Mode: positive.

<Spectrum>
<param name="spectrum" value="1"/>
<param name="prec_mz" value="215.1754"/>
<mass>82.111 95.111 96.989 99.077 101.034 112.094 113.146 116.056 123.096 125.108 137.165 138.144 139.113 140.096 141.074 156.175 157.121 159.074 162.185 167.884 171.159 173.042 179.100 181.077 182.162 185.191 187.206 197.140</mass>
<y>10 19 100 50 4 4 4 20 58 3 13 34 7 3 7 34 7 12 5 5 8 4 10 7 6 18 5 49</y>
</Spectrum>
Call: Composition C11H23N2O2+; not identified further. This scan alone may not settle the call. Much of the strong signal is not assigned to this ion. Retention 4.0 min.

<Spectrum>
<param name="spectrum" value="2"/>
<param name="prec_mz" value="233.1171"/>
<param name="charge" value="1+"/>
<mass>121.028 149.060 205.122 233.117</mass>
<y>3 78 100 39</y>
<ion>"" "C9H9O2+" "C13H17O2+" "precursor"</ion>
</Spectrum>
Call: [M+H-H2O]+ of C14H18O4; a weak lead is 5-(4-ethoxyphenyl)-3-methyl-5-oxopentanoic acid, CCOc1ccc(C(=O)CC(C)CC(=O)O)cc1 or something close to it. Retention 3.2 min.
Possible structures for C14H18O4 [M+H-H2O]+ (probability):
- 5-(4-ethoxyphenyl)-3-methyl-5-oxopentanoic acid, CCOc1ccc(C(=O)CC(C)CC(=O)O)cc1 0.29
- none of these 0.71

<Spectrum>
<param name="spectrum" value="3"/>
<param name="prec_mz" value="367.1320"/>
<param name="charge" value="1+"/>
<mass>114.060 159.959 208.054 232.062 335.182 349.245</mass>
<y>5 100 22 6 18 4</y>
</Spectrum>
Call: Composition C17H23N2O5S+; not identified further. This scan alone may not settle the call. Retention 3.9 min.

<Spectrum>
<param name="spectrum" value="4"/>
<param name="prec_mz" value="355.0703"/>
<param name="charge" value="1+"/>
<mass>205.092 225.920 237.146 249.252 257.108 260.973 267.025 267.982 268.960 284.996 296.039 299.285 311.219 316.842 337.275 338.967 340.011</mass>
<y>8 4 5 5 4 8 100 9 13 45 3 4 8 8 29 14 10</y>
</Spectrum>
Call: Reads as siloxane background ion. This scan alone may not settle the call. Retention 3.7 min.

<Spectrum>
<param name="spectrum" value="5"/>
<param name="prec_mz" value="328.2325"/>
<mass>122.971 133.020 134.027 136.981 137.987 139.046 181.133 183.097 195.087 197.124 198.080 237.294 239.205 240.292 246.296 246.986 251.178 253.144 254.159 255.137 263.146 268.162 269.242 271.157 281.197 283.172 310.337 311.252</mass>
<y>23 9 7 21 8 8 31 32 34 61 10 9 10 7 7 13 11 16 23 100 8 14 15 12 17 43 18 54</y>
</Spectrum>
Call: Best ion formula, uncertain: C14H34NO7+. This scan alone may not settle the call. Much of the strong signal is not assigned to this ion. Retention 3.3 min.

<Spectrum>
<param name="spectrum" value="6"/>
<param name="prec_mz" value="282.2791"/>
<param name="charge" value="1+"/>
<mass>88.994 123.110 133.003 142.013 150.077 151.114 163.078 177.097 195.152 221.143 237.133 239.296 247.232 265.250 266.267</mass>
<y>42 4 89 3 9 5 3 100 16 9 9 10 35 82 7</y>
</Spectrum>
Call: Best ion formula, uncertain: C18H36NO+. Much of the strong signal is not assigned to this ion. Retention 3.7 min.

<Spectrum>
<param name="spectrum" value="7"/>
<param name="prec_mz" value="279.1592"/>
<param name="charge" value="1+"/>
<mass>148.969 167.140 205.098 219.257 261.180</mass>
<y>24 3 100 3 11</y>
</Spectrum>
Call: Composition C16H23O4+; not identified further. This scan alone may not settle the call. Much of the strong signal is not assigned to this ion. Retention 3.6 min.

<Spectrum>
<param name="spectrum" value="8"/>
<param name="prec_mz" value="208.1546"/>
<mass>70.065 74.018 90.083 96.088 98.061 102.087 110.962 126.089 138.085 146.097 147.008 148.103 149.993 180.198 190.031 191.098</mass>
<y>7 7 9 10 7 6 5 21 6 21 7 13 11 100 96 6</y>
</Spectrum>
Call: Best ion formula, uncertain: C9H22NO4+. This scan alone may not settle the call. Much of the strong signal is not assigned to this ion. Retention 3.5 min.

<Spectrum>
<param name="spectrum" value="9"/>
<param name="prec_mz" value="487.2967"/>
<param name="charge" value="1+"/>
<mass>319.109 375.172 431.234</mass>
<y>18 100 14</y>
<ion>"C17H20O4P+" "C21H28O4P+" "C25H36O4P+"</ion>
</Spectrum>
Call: [M+H]+ of C29H43O4P; best candidate, uncertain: CC(C)(C)c1cc2c(c(C(C)(C)C)c1)OP(=O)(O)Oc1c(cc(C(C)(C)C)cc1C(C)(C)C)C2. Retention 3.8 min.
Possible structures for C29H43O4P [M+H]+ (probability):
- CC(C)(C)c1cc2c(c(C(C)(C)C)c1)OP(=O)(O)Oc1c(cc(C(C)(C)C)cc1C(C)(C)C)C2 0.52
- none of these 0.48

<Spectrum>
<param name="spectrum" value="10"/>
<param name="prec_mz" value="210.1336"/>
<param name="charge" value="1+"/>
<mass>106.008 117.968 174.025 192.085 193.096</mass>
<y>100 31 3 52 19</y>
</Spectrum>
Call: Composition C8H20NO5+; not identified further. This scan alone may not settle the call. Much of the strong signal is not assigned to this ion. Retention 3.4 min.

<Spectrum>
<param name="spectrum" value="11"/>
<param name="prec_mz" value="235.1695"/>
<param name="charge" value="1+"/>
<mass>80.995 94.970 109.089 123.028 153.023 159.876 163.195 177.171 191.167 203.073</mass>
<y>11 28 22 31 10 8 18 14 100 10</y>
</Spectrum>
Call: Best ion formula, uncertain: C15H23O2+. This scan alone may not settle the call. Much of the strong signal is not assigned to this ion. Retention 3.7 min.

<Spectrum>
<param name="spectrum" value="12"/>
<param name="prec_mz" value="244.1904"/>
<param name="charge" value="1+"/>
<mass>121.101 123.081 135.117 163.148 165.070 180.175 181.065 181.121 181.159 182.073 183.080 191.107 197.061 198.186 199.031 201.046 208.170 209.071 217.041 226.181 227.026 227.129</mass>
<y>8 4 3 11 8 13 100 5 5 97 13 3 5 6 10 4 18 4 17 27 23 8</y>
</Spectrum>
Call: Best ion formula, uncertain: C13H26NO3+. This scan alone may not settle the call. Much of the strong signal is not assigned to this ion. Retention 3.2 min.

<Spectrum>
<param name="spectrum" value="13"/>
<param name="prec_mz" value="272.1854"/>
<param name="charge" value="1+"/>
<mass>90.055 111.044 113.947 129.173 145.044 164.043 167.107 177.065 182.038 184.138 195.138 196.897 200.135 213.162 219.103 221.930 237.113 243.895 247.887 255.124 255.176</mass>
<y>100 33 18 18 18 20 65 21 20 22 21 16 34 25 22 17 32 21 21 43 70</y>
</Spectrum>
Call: Best ion formula, uncertain: C14H26NO4+. Retention 3.2 min.

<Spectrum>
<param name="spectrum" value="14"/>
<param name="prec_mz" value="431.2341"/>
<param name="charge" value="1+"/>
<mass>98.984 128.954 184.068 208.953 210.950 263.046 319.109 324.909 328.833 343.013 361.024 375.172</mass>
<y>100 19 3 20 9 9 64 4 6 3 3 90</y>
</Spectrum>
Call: Mass differences fit C4H8 to 375.172. Candidate ion formulas, none certain: C25H36O4P+ (score 0.28, explains 53%). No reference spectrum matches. Retention 3.4 min.

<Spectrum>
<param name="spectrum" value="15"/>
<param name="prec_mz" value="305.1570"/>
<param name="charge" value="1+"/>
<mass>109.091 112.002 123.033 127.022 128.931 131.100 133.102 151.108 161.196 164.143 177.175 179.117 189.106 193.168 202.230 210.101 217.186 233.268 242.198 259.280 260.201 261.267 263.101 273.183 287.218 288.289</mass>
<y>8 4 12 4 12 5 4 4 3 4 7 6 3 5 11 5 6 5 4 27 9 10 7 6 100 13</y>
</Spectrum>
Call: Composition C12H26NaO7+; not identified further. Another ion of the same compound would help confirm this. Much of the strong signal is not assigned to this ion. Retention 3.4 min.

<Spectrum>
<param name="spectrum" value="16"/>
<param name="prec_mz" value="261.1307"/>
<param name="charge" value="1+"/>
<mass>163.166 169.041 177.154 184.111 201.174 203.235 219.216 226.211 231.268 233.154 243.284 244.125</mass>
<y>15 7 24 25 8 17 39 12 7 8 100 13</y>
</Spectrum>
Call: Best ion formula, uncertain: C10H22NaO6+. Another ion of the same compound would help confirm this. Retention 3.4 min.

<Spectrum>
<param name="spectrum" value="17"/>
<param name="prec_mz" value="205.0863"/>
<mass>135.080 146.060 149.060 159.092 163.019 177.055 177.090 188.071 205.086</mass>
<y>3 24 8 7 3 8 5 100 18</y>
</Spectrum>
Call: Likely calcium adduct ion: CaC7H16N3Na+. Retention 3.7 min.

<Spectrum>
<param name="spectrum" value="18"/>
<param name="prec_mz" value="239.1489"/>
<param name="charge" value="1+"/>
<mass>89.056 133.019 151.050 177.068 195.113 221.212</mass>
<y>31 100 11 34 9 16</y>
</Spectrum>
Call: Composition C10H23O6+; not identified further. This scan alone may not settle the call. Much of the strong signal is not assigned to this ion. Retention 3.9 min.

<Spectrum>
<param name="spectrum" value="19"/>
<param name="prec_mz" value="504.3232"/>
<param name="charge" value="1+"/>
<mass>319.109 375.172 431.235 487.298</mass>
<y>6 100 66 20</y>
<ion>"C17H20O4P+" "C21H28O4P+" "C25H36O4P+" "C29H44O4P+"</ion>
</Spectrum>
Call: Best ion formula, uncertain: C29H47NO4P+. Retention 3.8 min.
Possible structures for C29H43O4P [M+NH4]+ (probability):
- CC(C)(C)c1cc2c(c(C(C)(C)C)c1)OP(=O)(O)Oc1c(cc(C(C)(C)C)cc1C(C)(C)C)C2 0.47
- none of these 0.53

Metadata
Organism: Homo sapiens
Mass spectrometer: LTQ Orbitrap Velos
Time: 12 hours
Material: Calu-3 2B4 cells
Method: lipidomics, positive mode
Treatment: MERS-CoV delta35 mutant infection
Title: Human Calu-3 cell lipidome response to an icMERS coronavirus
